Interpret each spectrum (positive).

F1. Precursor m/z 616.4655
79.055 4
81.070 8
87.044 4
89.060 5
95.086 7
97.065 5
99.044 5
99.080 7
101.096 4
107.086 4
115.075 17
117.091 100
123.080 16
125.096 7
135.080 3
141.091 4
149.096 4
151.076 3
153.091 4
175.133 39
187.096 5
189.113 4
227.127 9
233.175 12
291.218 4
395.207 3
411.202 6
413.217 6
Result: Tentatively PPG (10), CC(O)COC(C)COC(C)COC(C)COC(C)COC(C)COC(C)COC(C)COC(C)COC(C)CO (C30H62O11, [M+NH4]+). tR 5.0 min.
Ranked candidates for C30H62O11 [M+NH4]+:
PPG (10), CC(O)COC(C)COC(C)COC(C)COC(C)COC(C)COC(C)COC(C)COC(C)COC(C)CO, p=0.69
CC(O)COC(C)COC(C)COC(C)COC(C)COCC(C)OCC(C)OCC(C)OCC(C)OCC(C)O, p=0.07
something else, p=0.24

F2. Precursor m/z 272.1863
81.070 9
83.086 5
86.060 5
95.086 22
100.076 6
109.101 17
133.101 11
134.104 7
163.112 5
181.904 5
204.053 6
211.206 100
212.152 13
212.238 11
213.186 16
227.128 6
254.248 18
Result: Composition C14H26NO4+; not identified further. This scan alone may not settle the call. Much of the strong signal is not assigned to this ion. tR 5.0 min.

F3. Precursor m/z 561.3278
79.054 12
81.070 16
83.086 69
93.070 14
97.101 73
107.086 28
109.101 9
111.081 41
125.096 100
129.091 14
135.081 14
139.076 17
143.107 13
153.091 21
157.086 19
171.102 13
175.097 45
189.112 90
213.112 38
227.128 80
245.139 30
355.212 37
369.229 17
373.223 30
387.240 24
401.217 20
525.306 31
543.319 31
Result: Ion formula probably C28H49O11+. tR 5.0 min.

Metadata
Organism listed for the study: Homo sapiens
Acquired on: Q Exactive
Setting: house
Material: surface swab
Extract: ethanol
Data set: Homechem LCMS data
Keywords: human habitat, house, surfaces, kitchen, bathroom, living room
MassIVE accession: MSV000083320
